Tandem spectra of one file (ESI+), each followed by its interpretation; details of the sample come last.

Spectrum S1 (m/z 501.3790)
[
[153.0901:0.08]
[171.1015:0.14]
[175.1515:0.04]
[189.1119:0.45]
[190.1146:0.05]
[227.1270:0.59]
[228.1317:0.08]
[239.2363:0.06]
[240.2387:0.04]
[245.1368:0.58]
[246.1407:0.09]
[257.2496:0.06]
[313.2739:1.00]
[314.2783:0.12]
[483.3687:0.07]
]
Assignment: Best ion formula, uncertain: C28H53O7+. Retention 10.4 min.
Peak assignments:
483.3687: C28H51O6+ (H2O lost)
313.2739: C19H37O3+
245.1368: C12H21O5+
239.2363: C16H31O+
227.1270: C12H19O4+
189.1119: C9H17O4+
171.1015: C9H15O3+
153.0901: C9H13O2+

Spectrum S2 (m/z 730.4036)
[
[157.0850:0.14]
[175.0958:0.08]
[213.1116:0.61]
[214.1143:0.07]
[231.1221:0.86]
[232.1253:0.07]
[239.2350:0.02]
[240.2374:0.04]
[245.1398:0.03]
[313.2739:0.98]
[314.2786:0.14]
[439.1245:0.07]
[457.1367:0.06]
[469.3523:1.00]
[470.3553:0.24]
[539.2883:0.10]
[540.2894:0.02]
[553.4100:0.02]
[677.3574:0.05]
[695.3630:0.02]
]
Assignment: Tentatively the lipid SQDG 24:1;O2 (C33H60O14S, [M+NH4]+). Retention 10.4 min.
Peak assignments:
677.3574: C33H57O12S+ (2 H2O + NH3 lost)
539.2883: C25H47O10S+
469.3523: C27H49O6+
457.1367: C17H29O12S+
313.2739: C19H37O3+
231.1221: C11H19O5+
213.1116: C11H17O4+
175.0958: C8H15O4+
157.0850: C8H13O3+

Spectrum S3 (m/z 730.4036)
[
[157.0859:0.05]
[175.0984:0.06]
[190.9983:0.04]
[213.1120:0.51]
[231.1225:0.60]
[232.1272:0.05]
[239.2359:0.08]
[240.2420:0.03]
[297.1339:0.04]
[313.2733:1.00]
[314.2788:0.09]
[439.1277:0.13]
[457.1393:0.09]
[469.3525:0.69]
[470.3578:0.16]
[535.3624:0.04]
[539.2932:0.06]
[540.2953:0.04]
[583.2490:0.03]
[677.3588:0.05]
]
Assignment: Tentatively the lipid SQDG 24:1;O2 (C33H60O14S, [M+NH4]+). Retention 10.4 min.
Peak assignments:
469.3525: C27H49O6+
313.2733: C19H37O3+
239.2359: C16H31O+
231.1225: C11H19O5+
213.1120: C11H17O4+
157.0859: C8H13O3+

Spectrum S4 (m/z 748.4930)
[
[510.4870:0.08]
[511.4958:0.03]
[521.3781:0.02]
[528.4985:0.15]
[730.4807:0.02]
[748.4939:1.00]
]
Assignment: Neutral losses: H2O to 730.4807. Ranked ion formulas (unconfirmed): C42H71NO8P+, score 0.66; C37H70N3O12+, score 0.13. If right, neutral C42H70NO8P, [M+H]+. Under C42H71NO8P+: assigned ions: 730.4807 C42H69NO7P+, 528.4985 C32H66NO4+, 510.4870 C32H64NO3+. Retention 12.3 min.

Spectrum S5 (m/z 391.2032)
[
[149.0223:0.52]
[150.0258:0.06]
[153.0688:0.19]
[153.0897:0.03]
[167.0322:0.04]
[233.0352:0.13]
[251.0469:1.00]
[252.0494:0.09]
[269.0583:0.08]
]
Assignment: Likely Isodecyl diphenyl phosphate, CC(C)CCCCCCCOP(=O)(Oc1ccccc1)Oc1ccccc1 (C22H31O4P, [M+H]+). Class: Organic phosphoric acids and derivatives. Retention 10.8 min.
Possible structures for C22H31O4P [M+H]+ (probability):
Isodecyl diphenyl phosphate, CC(C)CCCCCCCOP(=O)(Oc1ccccc1)Oc1ccccc1, p=0.77
3,7-dimethyloctyl diphenyl phosphate, CC(C)CCCC(C)CCOP(=O)(Oc1ccccc1)Oc1ccccc1, p=0.05
decyl diphenyl phosphate, CCCCCCCCCCOP(=O)(Oc1ccccc1)Oc1ccccc1, p=0.03
other, p=0.15
Peak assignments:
251.0469: C12H12O4P+
233.0352: C12H10O3P+
153.0688: C12H9+

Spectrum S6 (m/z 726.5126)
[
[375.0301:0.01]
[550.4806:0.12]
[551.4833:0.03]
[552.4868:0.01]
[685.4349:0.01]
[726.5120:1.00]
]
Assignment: Ion C38H73NNaO10+, likely [M+Na]+ of C38H73NO10; structure open. Class: Sphingolipids. Retention 12.3 min.
Possible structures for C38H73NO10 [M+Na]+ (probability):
Alpha-Galactouronosylceramide II, CCCCCCCCCCCCCCCC(O)C(COC1OC(C(=O)O)C(O)C(O)C1O)NC(=O)C(O)CCCCCCCCCCCC, p=0.30
CCCCCCCCCCCCCCC(O)C(O)C(COC1OC(C(=O)O)C(O)C(O)C1O)NC(=O)CCCCCCCCCCCCC (in silico), p=0.06
other, p=0.64

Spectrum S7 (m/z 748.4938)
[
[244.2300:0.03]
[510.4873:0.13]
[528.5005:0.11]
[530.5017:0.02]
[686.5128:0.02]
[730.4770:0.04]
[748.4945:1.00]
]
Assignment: Ranked ion formulas (unconfirmed): C42H71NO8P+, score 0.15. Retention 12.4 min.

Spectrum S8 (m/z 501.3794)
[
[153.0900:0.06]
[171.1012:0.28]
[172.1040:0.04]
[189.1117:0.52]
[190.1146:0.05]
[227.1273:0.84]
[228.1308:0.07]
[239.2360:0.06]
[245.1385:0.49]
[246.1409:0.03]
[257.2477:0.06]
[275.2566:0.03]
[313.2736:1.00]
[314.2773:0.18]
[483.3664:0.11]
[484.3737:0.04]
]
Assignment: Best ion formula, uncertain: C28H53O7+. Retention 10.4 min.
Peak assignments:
483.3664: C28H51O6+ (H2O lost)
313.2736: C19H37O3+
257.2477: C16H33O2+
245.1385: C12H21O5+
239.2360: C16H31O+
227.1273: C12H19O4+
189.1117: C9H17O4+
171.1012: C9H15O3+
153.0900: C9H13O2+

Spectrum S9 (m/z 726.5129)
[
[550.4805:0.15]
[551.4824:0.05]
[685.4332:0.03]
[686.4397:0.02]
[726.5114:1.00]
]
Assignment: Ion C38H73NNaO10+, likely [M+Na]+ of C38H73NO10; structure open. Class: Sphingolipids. Retention 12.3 min.
Possible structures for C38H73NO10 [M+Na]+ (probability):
Alpha-Galactouronosylceramide II, CCCCCCCCCCCCCCCC(O)C(COC1OC(C(=O)O)C(O)C(O)C1O)NC(=O)C(O)CCCCCCCCCCCC, p=0.30
CCCCCCCCCCCCCCC(O)C(O)C(COC1OC(C(=O)O)C(O)C(O)C1O)NC(=O)CCCCCCCCCCCCC (in silico), p=0.06
other, p=0.64

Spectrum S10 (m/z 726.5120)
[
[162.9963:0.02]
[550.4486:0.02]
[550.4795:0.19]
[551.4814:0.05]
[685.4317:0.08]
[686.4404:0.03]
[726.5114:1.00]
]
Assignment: Ion C38H73NNaO10+, likely [M+Na]+ of C38H73NO10; structure open. Retention 12.3 min.

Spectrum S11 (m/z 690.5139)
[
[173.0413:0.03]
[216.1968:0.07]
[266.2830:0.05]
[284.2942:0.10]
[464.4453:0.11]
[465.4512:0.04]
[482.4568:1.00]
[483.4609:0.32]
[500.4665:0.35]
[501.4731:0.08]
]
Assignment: Probably HexCer 31:1;O4, C37H71NO10, as [M+H]+. Retention 11.8 min.
Peak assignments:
500.4665: C30H62NO4+
482.4568: C30H60NO3+
464.4453: C30H58NO2+
284.2942: C18H38NO+
266.2830: C18H36N+

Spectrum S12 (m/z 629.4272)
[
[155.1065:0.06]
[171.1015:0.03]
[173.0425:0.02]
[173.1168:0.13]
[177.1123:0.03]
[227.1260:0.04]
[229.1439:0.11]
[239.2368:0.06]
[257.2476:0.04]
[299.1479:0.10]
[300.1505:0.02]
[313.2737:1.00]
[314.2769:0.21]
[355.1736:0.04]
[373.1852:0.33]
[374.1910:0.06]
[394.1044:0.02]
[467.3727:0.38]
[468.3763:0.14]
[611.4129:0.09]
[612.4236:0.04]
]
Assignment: Best ion formula, uncertain: C34H61O10+. Retention 10.8 min.
Peak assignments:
611.4129: C34H59O9+ (H2O lost)
467.3727: C28H51O5+
373.1852: C18H29O8+
355.1736: C18H27O7+
313.2737: C19H37O3+
299.1479: C15H23O6+
257.2476: C16H33O2+
239.2368: C16H31O+
173.1168: C9H17O3+
155.1065: C9H15O2+

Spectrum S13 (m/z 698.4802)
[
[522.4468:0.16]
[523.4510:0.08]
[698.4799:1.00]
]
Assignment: Ion C36H69NNaO10+, likely [M+Na]+ of C36H69NO10; structure open. This ion alone may not settle the call. Retention 11.8 min.
Peak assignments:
698.4799: C36H69NNaO10+ (precursor)
522.4468: C30H61NNaO4+

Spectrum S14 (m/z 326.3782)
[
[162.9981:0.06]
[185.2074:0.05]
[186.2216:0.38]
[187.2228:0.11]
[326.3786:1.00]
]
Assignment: [M]+ of C22H48N; probably Didecyl-dimethylammonium, CCCCCCCCCC[N+](C)(C)CCCCCCCCCC or a near isomer. Class: Organonitrogen compounds. Retention 12.1 min.
Possible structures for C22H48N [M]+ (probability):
Didecyl-dimethylammonium, CCCCCCCCCC[N+](C)(C)CCCCCCCCCC, p=0.72
other, p=0.28
Peak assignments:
326.3786: C22H48N+ (precursor)
186.2216: C12H28N+

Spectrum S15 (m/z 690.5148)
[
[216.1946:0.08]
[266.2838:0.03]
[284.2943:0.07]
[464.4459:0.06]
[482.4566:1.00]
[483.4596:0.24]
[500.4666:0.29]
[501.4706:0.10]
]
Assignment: Probably HexCer 31:1;O4, C37H71NO10, as [M+H]+. Retention 11.8 min.
Peak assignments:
500.4666: C30H62NO4+
482.4566: C30H60NO3+
464.4459: C30H58NO2+
284.2943: C18H38NO+
216.1946: C12H26NO2+

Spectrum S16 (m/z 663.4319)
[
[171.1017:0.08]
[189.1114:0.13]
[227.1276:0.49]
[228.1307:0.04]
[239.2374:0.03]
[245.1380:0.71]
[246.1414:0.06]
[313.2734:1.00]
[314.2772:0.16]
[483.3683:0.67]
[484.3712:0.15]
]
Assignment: Ion C34H63O12+, likely [M+H]+ of C34H62O12; structure open. Retention 10.4 min.
Peak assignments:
483.3683: C28H51O6+
313.2734: C19H37O3+
245.1380: C12H21O5+
227.1276: C12H19O4+
189.1114: C9H17O4+
171.1017: C9H15O3+

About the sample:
Species: Synechococcus sp.
MS platform: maXis
Run details: extract: PPL solid phase extract in 50% methanol; material: algae extract only (Synechococcus); method: positive mode, MS2, maXis
Study: DOM LCMS Interlab Ring Trial - Lab 10
